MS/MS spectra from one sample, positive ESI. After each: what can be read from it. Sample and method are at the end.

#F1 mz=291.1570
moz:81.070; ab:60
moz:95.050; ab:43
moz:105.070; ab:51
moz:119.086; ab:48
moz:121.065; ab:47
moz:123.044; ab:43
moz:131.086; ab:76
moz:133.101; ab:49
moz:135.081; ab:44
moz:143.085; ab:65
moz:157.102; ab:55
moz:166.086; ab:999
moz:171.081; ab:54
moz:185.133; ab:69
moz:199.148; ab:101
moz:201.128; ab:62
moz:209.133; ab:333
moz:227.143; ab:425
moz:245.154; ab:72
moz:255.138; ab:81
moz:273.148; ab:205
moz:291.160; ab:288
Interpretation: Losses from the precursor: H2O to 273.148. Tentative composition C17H23O4+. It comes off at 3.0 min.

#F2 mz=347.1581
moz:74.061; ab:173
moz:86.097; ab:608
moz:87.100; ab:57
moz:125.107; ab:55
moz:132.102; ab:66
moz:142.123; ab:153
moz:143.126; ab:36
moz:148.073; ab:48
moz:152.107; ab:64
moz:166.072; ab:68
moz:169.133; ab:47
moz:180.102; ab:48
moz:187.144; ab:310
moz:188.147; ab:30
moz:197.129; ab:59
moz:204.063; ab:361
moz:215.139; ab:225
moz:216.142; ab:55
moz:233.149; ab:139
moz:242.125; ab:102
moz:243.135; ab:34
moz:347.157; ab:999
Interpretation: By mass alone: 152.107 C9H14NO+, 142.123 C8H16NO+, 132.102 C6H14NO2+, 125.107 C7H13N2+, 86.097 C5H12N+. Commonly read as 86.097 (leucine or isoleucine immonium), though other structures fit. No formula scored well. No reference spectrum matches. It comes off at 2.8 min.

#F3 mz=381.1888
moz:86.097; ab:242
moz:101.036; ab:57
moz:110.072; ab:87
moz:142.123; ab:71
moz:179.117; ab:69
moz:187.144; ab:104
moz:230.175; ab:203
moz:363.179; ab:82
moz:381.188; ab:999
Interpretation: Losses from the precursor: H2O to 363.179. By mass alone: 142.123 C8H16NO+, 110.072 C5H8N3+, 86.097 C5H12N+. Commonly read as 110.072 (histidine immonium), 86.097 (leucine or isoleucine immonium), though other structures fit. Tentative formulas, best first: C16H25N6O5+ (91% of fragment height). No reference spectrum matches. It comes off at 2.9 min.

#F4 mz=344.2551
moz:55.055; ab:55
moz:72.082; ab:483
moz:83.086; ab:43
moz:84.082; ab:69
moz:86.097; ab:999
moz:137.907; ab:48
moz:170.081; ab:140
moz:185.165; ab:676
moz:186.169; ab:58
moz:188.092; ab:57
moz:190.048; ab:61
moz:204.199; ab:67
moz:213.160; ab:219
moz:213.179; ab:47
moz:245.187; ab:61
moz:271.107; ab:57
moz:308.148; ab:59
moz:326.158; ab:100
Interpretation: Tentatively Val-Leu-Ile, CCC(C)C(NC(=O)C(CC(C)C)NC(=O)C(N)C(C)C)C(=O)O or a related isomer (C17H33N3O4, [M+H]+). Likely class: Polypeptides. It comes off at 2.8 min.
Structure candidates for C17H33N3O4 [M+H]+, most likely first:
  Val-Ile-Ile, CCC(C)C(NC(=O)C(NC(=O)C(N)C(C)C)C(C)CC)C(=O)O: 0.06
  Val-Ile-Leu, CCC(C)C(NC(=O)C(N)C(C)C)C(=O)NC(CC(C)C)C(=O)O: 0.04
  Val-Leu-Ile, CCC(C)C(NC(=O)C(CC(C)C)NC(=O)C(N)C(C)C)C(=O)O: 0.03
  other: 0.87

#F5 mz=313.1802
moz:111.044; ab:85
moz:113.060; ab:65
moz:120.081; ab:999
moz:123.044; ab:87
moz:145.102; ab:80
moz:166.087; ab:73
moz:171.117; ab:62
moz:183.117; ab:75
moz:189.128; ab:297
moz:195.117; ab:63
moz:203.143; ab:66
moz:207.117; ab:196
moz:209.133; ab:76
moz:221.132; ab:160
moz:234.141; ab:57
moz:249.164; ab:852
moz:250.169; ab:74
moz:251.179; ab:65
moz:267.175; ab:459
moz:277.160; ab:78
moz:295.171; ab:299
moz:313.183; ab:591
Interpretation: Losses from the precursor: H2O to 295.171, CH2O2 to 267.175, CH2O2 + H2O to 249.164. By mass alone: 171.117 C13H15+, 145.102 C11H13+, 123.044 C7H7O2+, 120.081 C8H10N+, 113.060 C6H9O2+, 111.044 C6H7O2+. Commonly read as 120.081 (phenylalanine immonium), though other structures fit. No formula scored well. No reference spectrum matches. It comes off at 2.9 min.

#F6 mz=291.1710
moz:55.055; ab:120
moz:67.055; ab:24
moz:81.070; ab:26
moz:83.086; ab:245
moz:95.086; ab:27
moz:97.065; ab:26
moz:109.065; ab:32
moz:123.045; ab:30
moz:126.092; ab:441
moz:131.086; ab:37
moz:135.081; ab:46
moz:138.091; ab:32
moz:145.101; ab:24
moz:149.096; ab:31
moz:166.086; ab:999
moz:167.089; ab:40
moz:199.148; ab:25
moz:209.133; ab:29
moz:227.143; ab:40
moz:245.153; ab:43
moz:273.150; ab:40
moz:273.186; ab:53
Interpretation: By mass alone: 126.092 C7H12NO+, 83.086 C6H11+. Tentative formulas, best first: C16H23N2O3+ (78% of fragment height). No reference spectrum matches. It comes off at 3.1 min.

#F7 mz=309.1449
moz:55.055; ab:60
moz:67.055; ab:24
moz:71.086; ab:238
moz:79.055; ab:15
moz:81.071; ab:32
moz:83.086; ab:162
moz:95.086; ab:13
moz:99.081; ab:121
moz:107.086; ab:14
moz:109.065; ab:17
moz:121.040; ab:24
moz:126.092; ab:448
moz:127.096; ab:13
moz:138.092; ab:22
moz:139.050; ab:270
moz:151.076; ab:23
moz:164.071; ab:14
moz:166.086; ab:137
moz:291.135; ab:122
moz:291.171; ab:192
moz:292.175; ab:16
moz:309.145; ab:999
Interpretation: Losses from the precursor: H2O to 291.135. Ion C15H21N2O5+, likely [M+H]+ of C15H20N2O5; structure open. A better scan would help confirm this. It comes off at 3.1 min.

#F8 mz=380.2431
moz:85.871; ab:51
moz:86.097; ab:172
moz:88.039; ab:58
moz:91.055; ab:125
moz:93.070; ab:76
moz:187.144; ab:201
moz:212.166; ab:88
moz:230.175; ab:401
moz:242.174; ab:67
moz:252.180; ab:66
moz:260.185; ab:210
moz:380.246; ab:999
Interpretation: Tentative composition C21H34NO5+. A better scan would help confirm this. It comes off at 2.8 min.

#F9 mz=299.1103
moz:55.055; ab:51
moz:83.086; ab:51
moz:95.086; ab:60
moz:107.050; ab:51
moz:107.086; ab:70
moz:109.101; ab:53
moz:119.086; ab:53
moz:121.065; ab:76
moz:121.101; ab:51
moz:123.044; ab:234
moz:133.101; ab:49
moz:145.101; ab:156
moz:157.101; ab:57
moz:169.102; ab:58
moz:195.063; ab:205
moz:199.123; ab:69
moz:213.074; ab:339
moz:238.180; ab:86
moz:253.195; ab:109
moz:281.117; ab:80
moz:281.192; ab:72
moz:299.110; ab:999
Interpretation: By mass alone: 169.102 C13H13+, 157.101 C12H13+, 123.044 C7H7O2+, 121.065 C8H9O+, 119.086 C9H11+, 109.101 C8H13+, 107.086 C8H11+, 95.086 C7H11+. No formula scored well. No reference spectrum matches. It comes off at 3.1 min.

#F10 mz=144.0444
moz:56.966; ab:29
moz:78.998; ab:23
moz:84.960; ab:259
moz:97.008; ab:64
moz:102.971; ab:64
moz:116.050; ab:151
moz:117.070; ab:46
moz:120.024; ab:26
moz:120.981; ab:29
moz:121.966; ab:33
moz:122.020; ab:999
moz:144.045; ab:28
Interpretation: Losses from the precursor: CO to 116.050. Tentative composition C9H6NO+. A better scan would help confirm this. Some main peaks are unassigned, so the spectrum may be mixed. It comes off at 3.1 min.

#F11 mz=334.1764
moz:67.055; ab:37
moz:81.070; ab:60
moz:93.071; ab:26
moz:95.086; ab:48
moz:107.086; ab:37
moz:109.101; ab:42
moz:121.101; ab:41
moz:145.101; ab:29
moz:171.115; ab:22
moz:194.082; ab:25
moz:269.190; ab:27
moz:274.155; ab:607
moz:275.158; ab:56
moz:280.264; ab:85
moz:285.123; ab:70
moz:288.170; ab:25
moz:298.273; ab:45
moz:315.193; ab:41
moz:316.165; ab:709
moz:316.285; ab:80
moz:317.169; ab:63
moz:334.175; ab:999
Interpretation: Losses from the precursor: C2H4O2 to 274.155. Tentative composition C17H24N3O4+. It comes off at 3.0 min.

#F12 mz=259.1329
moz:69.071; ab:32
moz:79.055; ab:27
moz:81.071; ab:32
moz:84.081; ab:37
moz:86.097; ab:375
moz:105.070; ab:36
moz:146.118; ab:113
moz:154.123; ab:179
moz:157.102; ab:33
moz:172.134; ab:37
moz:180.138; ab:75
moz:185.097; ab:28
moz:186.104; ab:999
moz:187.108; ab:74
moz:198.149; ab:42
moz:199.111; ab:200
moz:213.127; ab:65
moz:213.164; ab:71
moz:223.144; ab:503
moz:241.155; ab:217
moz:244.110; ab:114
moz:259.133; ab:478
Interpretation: Losses from the precursor: C2H4O2 to 199.111. By mass alone: 154.123 C9H16NO+, 86.097 C5H12N+. Commonly read as 86.097 (leucine or isoleucine immonium), though other structures fit. No formula scored well. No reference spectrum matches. It comes off at 3.1 min.

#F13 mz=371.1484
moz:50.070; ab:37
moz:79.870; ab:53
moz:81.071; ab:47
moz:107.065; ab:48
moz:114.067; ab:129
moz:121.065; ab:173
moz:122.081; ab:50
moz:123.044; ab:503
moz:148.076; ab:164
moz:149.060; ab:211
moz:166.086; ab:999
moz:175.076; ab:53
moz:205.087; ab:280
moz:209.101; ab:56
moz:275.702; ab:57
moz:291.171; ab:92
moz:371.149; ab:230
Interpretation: Tentative composition C21H23O6+. Another ion of the same compound would help confirm this. It comes off at 3.0 min.

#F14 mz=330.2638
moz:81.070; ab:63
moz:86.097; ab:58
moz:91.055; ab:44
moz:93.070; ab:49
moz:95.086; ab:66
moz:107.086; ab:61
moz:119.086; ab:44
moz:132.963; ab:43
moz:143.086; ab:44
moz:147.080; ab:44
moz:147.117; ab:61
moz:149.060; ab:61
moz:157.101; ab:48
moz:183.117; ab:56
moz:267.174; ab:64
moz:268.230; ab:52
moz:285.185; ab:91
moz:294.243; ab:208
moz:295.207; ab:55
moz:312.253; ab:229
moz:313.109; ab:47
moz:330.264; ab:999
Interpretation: Losses from the precursor: 2 H2O to 294.243. Composition C18H36NO4+; not identified further. It comes off at 3.0 min.
Structure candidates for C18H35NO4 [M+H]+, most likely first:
  CC1NC(CCCCCCCCCC(O)CC(=O)O)CCC1O: 0.10
  other: 0.90

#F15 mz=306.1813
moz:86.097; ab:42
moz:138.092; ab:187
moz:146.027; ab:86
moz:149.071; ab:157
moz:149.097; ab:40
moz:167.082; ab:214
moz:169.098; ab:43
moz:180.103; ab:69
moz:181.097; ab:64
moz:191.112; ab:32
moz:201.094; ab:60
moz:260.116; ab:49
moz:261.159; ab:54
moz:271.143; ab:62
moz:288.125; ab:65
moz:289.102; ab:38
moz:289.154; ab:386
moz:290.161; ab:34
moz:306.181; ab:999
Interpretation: Tentative composition C16H24N3O3+. It comes off at 2.8 min.

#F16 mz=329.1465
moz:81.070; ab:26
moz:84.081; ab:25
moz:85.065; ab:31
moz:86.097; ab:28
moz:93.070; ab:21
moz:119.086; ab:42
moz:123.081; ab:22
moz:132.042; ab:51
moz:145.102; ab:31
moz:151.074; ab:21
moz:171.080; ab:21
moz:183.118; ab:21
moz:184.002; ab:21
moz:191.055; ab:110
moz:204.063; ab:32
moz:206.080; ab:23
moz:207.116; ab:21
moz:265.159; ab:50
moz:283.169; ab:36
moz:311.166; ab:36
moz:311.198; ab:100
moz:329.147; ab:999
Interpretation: By mass alone: 145.102 C11H13+, 123.081 C8H11O+, 119.086 C9H11+, 93.070 C7H9+, 86.097 C5H12N+, 85.065 C5H9O+, 84.081 C5H10N+, 81.070 C6H9+. Commonly read as 86.097 (leucine or isoleucine immonium), 84.081 (lysine or pipecolate immonium), though other structures fit. No formula scored well. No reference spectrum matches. It comes off at 3.1 min.

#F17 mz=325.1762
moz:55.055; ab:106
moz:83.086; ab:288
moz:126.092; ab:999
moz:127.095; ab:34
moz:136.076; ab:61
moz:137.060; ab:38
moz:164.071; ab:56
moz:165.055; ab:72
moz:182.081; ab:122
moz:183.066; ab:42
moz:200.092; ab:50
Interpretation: Tentative composition C16H25N2O5+. It comes off at 2.9 min.

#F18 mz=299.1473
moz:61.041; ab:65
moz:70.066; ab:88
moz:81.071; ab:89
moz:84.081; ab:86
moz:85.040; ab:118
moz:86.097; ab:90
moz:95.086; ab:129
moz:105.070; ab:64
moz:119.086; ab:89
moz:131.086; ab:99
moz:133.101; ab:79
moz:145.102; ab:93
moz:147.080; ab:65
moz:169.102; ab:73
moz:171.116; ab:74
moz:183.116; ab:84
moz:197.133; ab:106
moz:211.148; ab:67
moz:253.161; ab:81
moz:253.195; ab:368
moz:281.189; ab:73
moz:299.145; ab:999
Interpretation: By mass alone: 147.080 C10H11O+, 145.102 C11H13+, 133.101 C10H13+, 131.086 C10H11+, 119.086 C9H11+, 95.086 C7H11+, 86.097 C5H12N+, 84.081 C5H10N+. Commonly read as 86.097 (leucine or isoleucine immonium), 84.081 (lysine or pipecolate immonium), though other structures fit. No formula scored well. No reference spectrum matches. It comes off at 3.0 min.

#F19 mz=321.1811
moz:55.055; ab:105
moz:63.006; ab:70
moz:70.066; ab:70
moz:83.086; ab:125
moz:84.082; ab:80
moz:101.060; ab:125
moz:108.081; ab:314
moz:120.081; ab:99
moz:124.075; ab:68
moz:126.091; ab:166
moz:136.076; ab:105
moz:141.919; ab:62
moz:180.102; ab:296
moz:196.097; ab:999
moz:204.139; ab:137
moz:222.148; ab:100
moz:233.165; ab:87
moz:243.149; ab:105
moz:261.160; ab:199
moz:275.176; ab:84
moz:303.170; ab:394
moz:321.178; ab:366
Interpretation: Losses from the precursor: C2H4O2 to 261.160. Tentative composition C17H25N2O4+. It comes off at 2.8 min.

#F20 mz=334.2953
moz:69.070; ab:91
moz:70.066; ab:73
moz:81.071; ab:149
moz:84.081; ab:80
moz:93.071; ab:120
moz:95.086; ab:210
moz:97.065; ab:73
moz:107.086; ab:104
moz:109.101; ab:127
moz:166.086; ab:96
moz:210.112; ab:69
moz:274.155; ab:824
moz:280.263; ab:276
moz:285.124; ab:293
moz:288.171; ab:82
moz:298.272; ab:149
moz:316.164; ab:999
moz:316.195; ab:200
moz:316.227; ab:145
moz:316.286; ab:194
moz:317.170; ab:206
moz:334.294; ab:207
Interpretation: Losses from the precursor: H2O to 316.286, 3 H2O to 280.263. By mass alone: 109.101 C8H13+, 107.086 C8H11+, 97.065 C6H9O+, 95.086 C7H11+, 84.081 C5H10N+, 70.066 C4H8N+, 69.070 C5H9+. No formula scored well. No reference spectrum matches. It comes off at 3.0 min.

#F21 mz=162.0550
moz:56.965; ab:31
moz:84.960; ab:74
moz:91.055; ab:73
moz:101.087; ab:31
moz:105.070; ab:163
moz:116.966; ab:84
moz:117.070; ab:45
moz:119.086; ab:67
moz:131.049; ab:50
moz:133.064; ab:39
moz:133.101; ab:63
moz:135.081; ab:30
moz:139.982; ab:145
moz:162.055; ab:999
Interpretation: Tentative composition C9H8NO2+. A better scan would help confirm this. It comes off at 3.1 min.

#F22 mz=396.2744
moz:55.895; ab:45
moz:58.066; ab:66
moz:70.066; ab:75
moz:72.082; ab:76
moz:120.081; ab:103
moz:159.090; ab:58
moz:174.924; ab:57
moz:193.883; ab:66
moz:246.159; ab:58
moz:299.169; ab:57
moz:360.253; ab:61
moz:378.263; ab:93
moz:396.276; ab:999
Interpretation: Tentative composition C22H38NO5+. It comes off at 2.8 min.

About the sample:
Sample origin: Rattus norvegicus
MS platform: Q Exactive
Preparation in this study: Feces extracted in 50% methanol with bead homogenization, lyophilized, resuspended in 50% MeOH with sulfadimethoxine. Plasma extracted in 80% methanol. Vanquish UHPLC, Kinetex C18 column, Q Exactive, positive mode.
Latitude and longitude as deposited: 42.06 N, 87.67 W
Treatment: prebiotic diet (GOS and polydextrose)
Time: time point 2
Strain: Sprague Dawley
Extract: methanol-water methanol-water (1:1)
Material: feces
Method: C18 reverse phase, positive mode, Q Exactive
Data set: ONR Primary - Stool and Plasma
Tags: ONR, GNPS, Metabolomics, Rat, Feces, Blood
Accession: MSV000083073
